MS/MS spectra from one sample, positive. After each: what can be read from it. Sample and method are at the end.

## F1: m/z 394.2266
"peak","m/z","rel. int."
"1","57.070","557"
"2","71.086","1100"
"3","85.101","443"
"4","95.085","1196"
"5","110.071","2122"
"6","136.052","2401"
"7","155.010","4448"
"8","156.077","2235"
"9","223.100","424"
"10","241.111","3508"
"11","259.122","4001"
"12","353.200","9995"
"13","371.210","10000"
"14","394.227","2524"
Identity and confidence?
Fragments with one fitting formula: 156.077 C6H10N3O2+, 110.071 C5H8N3+, 95.085 C7H11+, 71.086 C5H11+, 57.070 C4H9+. Commonly read as 110.071 (histidine immonium), though other structures fit. tR 374 s.

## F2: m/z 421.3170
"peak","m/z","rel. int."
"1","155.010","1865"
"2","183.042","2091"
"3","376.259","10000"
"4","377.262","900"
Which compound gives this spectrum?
Candidate ion formulas, none certain: C23H41N4O3+ (score 0.10, explains 46%). Mass differences fit C2H7N to 376.259. tR 367 s.

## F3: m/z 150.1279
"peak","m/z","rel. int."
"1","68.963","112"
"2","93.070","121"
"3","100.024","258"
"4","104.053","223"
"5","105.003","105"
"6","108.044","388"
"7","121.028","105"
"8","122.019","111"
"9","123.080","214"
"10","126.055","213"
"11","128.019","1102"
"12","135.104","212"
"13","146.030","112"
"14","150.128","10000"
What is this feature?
Fragments with one fitting formula: 93.070 C7H9+. tR 263 s.

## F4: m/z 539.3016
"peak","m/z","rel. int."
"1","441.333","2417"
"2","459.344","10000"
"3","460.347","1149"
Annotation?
Likely formula C27H48O7S ([M+Na]+, ion C27H48NaO7S+). Class: Steroids and steroid derivatives. Estimated probability 0.86. tR 375 s.
Fragment ions: 459.344: C27H48NaO4+ (SO3 lost) | 441.333: C27H46NaO3+ (H2O4S lost)

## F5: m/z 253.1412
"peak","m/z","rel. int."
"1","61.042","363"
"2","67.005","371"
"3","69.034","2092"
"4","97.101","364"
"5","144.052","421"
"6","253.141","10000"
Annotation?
Best ion formula, uncertain: C12H22NaO4+. This ion alone may not settle the call. Estimated probability 0.57. tR 297 s.
Fragment ions: 253.141: precursor | 97.101: C7H13+ | 69.034: C4H5O+

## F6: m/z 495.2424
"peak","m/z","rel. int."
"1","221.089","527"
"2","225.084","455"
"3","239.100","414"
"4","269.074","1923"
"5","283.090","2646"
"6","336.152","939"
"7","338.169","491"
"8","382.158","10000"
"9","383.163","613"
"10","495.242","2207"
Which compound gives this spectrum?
Candidate ion formulas, none certain: C21H36N4NaO8+ (score 0.10, explains 87%). tR 271 s.

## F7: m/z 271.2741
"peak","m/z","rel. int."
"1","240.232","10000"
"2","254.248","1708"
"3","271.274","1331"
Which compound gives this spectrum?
Likely formula C16H34N2O ([M+H]+, ion C16H35N2O+). Estimated probability 0.98. tR 317 s.
Fragment ions: 271.274: precursor | 254.248: C16H32NO+ (NH3 lost) | 240.232: C15H30NO+ (CH5N lost)
Ranked candidates for C16H34N2O [M+H]+: N-[3-(methylamino)propyl]dodecanamide, CCCCCCCCCCCC(=O)NCCCNC 30% | N-(3-aminopropyl)-N-methyldodecanamide, CCCCCCCCCCCC(=O)N(C)CCCN 7% | other 63%

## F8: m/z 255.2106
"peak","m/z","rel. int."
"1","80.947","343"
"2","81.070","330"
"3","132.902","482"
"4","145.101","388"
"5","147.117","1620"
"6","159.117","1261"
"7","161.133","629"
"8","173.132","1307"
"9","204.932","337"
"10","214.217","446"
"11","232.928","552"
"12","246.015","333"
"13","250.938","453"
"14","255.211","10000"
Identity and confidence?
Best ion formula, uncertain: C19H27+. Estimated probability 0.75. tR 298 s.
Fragment ions: 255.211: precursor | 173.132: C13H17+ (C6H10 lost) | 161.133: C12H17+ (C7H10 lost) | 159.117: C12H15+ (C7H12 lost) | 147.117: C11H15+ | 145.101: C11H13+ | 81.070: C6H9+

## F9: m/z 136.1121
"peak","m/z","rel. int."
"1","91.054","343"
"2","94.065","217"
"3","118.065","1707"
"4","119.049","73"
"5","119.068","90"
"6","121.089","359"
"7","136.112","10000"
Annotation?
Ion formula C9H14N+; adduct and structure open. tR 267 s.

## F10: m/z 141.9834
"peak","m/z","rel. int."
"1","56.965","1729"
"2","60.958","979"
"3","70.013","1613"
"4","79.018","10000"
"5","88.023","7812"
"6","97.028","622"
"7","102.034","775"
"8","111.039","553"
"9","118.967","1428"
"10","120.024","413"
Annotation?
Reads as inorganic or metal-containing ion. This scan alone may not settle the call. Estimated probability 0.78. tR 363 s.

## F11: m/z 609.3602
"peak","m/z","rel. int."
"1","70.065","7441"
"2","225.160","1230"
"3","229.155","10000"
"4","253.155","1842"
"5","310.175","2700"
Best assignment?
Fragments with one fitting formula: 70.065 C4H8N+. Commonly read as 70.065 (proline immonium), though other structures fit. tR 309 s.

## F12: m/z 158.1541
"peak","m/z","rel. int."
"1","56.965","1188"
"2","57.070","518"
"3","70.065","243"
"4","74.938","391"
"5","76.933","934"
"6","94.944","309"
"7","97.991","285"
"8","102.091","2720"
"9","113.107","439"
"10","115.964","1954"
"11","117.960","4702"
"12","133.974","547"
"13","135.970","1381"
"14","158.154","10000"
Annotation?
Best ion formula, uncertain: C9H20NO+. The call may need more than this one scan. tR 377 s.

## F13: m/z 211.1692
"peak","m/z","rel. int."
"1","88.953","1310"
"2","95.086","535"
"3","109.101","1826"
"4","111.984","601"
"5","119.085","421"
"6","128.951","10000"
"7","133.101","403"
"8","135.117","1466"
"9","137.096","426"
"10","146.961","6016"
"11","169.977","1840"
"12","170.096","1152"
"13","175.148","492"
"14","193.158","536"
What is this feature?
Best ion formula, uncertain: C13H23O2+. Some main peaks are unassigned, so the spectrum may be mixed. tR 273 s.

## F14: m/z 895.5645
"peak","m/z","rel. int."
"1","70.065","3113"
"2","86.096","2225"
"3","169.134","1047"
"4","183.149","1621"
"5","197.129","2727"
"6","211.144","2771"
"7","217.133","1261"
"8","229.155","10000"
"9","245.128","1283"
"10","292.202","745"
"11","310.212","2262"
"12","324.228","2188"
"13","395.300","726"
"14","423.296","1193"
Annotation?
Fragments with one fitting formula: 169.134 C9H17N2O+, 86.096 C5H12N+, 70.065 C4H8N+. Commonly read as 86.096 (leucine or isoleucine immonium), 70.065 (proline immonium), though other structures fit. tR 278 s.

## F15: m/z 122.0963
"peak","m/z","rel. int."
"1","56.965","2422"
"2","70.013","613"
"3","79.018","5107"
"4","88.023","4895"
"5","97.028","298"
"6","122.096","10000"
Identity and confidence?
Best ion formula, uncertain: C8H12N+. Possibly formed in the source. Some main peaks are unassigned, so the spectrum may be mixed. tR 341 s.

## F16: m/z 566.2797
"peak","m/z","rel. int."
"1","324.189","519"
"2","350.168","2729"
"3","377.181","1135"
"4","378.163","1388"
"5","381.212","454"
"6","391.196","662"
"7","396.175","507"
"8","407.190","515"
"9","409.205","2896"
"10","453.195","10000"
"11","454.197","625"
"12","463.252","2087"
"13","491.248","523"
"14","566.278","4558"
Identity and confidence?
Best ion formula, uncertain: C24H41N5NaO9+. Estimated probability 0.55. tR 270 s.
Fragment ions: 566.278: precursor | 491.248: C22H36N4NaO7+ (C2H5NO2 lost) | 463.252: C21H36N4NaO6+ | 453.195: C18H30N4NaO8+ | 409.205: C17H30N4NaO6+ | 407.190: C17H28N4NaO6+ | 396.175: C16H27N3NaO7+ | 378.163: C16H25N3NaO6+ | 350.168: C15H25N3NaO5+ | 324.189: C14H27N3NaO4+

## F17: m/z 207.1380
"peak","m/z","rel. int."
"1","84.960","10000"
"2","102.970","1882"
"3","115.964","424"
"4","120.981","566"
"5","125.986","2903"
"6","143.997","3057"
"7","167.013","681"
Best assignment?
Ion formula C13H19O2+; adduct and structure open. This ion alone may not settle the call. Some main peaks are unassigned, so the spectrum may be mixed. tR 267 s.

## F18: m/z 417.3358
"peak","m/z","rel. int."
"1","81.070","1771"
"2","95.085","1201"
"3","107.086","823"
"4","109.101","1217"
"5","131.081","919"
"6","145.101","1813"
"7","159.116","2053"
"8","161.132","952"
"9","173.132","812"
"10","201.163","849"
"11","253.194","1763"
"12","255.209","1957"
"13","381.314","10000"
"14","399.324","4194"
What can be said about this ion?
Likely formula C27H48O5 ([M+H-2H2O]+, ion C27H45O3+). Class: Steroids and steroid derivatives. Estimated probability 0.86. tR 350 s.
Fragment ions: 381.314: C27H41O+ (2 H2O lost) | 201.163: C15H21+ | 173.132: C13H17+ | 161.132: C12H17+ | 159.116: C12H15+ | 145.101: C11H13+ | 109.101: C8H13+ | 107.086: C8H11+ | 95.085: C7H11+ | 81.070: C6H9+
Ranked candidates for C27H48O5 [M+H-2H2O]+: CC(CO)CC(O)CC(C)C1CCC2C3C(O)CC4CC(O)CCC4(C)C3CC(O)C12C 6% | Latimerol, CC(CCCC(CO)CO)C1CCC2C3C(O)CC4CC(O)CCC4(C)C3CC(O)C12C 5% | 5beta-Bufol, CC(CCCC(C)(O)CO)C1CCC2C3C(O)CC4CC(O)CCC4(C)C3CC(O)C12C 4% | other 85%

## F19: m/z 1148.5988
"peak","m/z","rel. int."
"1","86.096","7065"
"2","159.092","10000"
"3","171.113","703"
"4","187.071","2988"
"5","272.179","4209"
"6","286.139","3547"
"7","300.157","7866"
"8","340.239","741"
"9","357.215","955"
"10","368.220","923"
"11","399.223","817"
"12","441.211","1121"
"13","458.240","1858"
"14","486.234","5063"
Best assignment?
Fragments with one fitting formula: 171.113 C8H15N2O2+, 159.092 C10H11N2+, 86.096 C5H12N+. Commonly read as 159.092 (tryptophan immonium), 86.096 (leucine or isoleucine immonium), though other structures fit. tR 278 s.

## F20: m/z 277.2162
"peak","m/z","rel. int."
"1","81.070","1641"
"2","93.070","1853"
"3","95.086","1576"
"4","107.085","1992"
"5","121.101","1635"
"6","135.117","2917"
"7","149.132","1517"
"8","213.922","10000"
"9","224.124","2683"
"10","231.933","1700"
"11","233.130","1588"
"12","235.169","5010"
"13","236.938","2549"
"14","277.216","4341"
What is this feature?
Ion formula C18H29O2+; adduct and structure open. tR 355 s.

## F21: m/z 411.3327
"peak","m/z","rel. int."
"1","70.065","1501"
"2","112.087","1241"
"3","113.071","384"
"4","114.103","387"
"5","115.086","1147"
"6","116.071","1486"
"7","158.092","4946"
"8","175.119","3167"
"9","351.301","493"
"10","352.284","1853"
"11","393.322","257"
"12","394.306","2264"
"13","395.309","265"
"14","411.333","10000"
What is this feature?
A weak lead: FA 16:1 amide of arginine, C22H42N4O3, [M+H]+. Estimated probability 0.65. tR 353 s.
Fragment ions: 411.333: precursor | 394.306: C22H40N3O3+ (NH3 lost) | 393.322: C22H41N4O2+ (H2O lost) | 352.284: C21H38NO3+ (CH5N3 lost) | 351.301: C21H39N2O2+ (CH4N2O lost) | 175.119: C6H15N4O2+ | 158.092: C6H12N3O2+ | 116.071: C5H10NO2+ | 115.086: C5H11N2O+ | 114.103: C5H12N3+ | 113.071: C5H9N2O+ | 112.087: C5H10N3+ | 70.065: C4H8N+

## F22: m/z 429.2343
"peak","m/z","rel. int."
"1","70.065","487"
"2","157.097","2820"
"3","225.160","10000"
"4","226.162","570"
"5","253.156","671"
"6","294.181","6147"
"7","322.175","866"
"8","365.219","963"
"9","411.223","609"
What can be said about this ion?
Best ion formula, uncertain: C19H33N4O7+. Estimated probability 0.55. tR 271 s.
Fragment ions: 411.223: C19H31N4O6+ (H2O lost) | 365.219: C18H29N4O4+ (CH2O2 + H2O lost) | 322.175: C16H24N3O4+ | 294.181: C15H24N3O3+ | 225.160: C12H21N2O2+ | 157.097: C7H13N2O2+ | 70.065: C4H8N+

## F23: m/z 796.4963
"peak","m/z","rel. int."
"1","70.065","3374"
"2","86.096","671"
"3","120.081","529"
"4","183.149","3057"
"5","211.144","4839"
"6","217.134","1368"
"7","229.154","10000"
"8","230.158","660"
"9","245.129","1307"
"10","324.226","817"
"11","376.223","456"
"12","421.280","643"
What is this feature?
Fragments with one fitting formula: 120.081 C8H10N+, 86.096 C5H12N+, 70.065 C4H8N+. Commonly read as 70.065 (proline immonium), though other structures fit. tR 274 s.

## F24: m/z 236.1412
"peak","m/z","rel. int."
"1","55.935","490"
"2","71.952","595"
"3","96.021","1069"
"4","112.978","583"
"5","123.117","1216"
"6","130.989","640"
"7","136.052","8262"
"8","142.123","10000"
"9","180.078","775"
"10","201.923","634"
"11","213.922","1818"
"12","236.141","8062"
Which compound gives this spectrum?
Best ion formula, uncertain: C11H23ClNO2+. Estimated probability 0.66. tR 304 s.
Fragment ions: 236.141: precursor | 180.078: C7H15ClNO2+ (C4H8 lost) | 142.123: C8H16NO+ (C3H7ClO lost) | 136.052: C5H11ClNO+ | 123.117: C9H15+ | 96.021: C2H7ClNO+
Ranked candidates for C11H22ClNO2 [M+H]+: CC1(C)CC(O)CC(C)(C)N1OCCCl (in silico) 20% | other 80%

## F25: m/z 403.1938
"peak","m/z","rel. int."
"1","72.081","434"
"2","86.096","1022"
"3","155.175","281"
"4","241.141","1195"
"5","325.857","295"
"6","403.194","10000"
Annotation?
Mass differences fit C6H10O5 to 241.141. Fragments with one fitting formula: 86.096 C5H12N+, 72.081 C4H10N+. Commonly read as 86.096 (leucine or isoleucine immonium), though other structures fit. tR 266 s.

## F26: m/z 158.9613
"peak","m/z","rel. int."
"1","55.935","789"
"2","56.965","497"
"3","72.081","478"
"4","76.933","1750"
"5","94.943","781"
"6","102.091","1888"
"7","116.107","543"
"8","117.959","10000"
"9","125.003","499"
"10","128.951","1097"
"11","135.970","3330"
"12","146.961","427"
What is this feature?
Reads as inorganic or metal-containing ion. Estimated probability 0.80. tR 316 s.

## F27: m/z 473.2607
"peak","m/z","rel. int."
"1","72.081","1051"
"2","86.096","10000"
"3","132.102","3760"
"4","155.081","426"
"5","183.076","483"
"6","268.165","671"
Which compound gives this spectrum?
Best ion formula, uncertain: C21H37N4O8+. Estimated probability 0.68. tR 270 s.
Fragment ions: 268.165: C13H22N3O3+ | 183.076: C8H11N2O3+ | 155.081: C7H11N2O2+ | 132.102: C6H14NO2+ | 86.096: C5H12N+ | 72.081: C4H10N+

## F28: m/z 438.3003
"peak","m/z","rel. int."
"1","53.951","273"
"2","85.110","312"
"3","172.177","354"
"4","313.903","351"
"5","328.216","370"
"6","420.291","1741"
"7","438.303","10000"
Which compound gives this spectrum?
Ion formula C28H40NO3+; adduct and structure open. This scan alone may not settle the call. Estimated probability 0.94. tR 323 s.
Fragment ions: 438.303: precursor | 420.291: C28H38NO2+ (H2O lost)

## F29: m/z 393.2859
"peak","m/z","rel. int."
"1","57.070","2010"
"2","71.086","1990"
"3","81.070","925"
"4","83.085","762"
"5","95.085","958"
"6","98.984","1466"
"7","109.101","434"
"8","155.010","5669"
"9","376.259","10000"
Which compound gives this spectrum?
Best ion formula, uncertain: C21H37N4O3+. This ion alone may not settle the call. Estimated probability 0.86. tR 367 s.
Fragment ions: 376.259: C21H34N3O3+ (NH3 lost) | 109.101: C8H13+ | 95.085: C7H11+ | 83.085: C6H11+ | 81.070: C6H9+ | 71.086: C5H11+ | 57.070: C4H9+

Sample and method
Species named by the depositors: Mammalia
Acquired on: Q Exactive
Method: LC-MS/MS, Q Exactive, DDA
Extract: 50% methanol
Material: in vitro digested food
Dataset: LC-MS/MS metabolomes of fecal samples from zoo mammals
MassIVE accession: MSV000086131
